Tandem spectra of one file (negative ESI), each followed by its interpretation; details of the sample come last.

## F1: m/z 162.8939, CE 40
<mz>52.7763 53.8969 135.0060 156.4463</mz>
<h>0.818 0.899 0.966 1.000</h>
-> Likely inorganic or metal-containing ion. A better scan would help confirm this. (p = 0.77). RT 0.5 min.

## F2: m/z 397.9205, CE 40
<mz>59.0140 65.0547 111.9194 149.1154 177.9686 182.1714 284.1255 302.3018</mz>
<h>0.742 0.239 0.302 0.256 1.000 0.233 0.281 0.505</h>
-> Likely inorganic or metal-containing ion. A better scan would help confirm this. (p = 0.78). RT 0.6 min.

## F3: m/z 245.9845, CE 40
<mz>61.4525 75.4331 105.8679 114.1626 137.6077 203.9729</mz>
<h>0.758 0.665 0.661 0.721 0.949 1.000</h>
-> Likely inorganic or metal-containing ion. A better scan would help confirm this. (p = 0.78). RT 0.6 min.

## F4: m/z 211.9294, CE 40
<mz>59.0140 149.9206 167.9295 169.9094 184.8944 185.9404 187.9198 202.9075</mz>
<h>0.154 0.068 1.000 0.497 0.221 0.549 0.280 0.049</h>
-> Likely inorganic or metal-containing ion. (p = 0.80) The spectrum may be mixed. RT 0.7 min.

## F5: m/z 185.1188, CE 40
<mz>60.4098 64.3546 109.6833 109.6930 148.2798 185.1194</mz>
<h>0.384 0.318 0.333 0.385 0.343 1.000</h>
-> The ion is C10H17O3-. A better scan would help confirm this. The spectrum may be mixed. RT 0.7 min.

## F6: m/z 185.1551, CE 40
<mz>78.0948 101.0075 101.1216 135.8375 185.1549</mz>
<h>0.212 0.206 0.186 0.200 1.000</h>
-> The ion is C11H21O2-. The spectrum may be mixed. RT 0.9 min.

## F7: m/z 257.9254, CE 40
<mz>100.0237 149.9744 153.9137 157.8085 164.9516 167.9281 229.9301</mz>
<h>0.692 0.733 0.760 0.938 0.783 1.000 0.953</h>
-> Likely inorganic or metal-containing ion. (p = 0.65). RT 0.9 min.

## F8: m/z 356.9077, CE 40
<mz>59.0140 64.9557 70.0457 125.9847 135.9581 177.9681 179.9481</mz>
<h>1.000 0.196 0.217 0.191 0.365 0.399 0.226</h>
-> Likely inorganic or metal-containing ion. A better scan would help confirm this. (p = 0.78). RT 0.9 min.

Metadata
MS platform: Thermo Q Exactive HF hybrid Orbitrap
Run type: pooled QC
Sample metadata: material: Brain cortex; chromatography: Reversed phase; Thermo Hypersil GOLD aQ (100 x 2.1mm,1.9um)
Data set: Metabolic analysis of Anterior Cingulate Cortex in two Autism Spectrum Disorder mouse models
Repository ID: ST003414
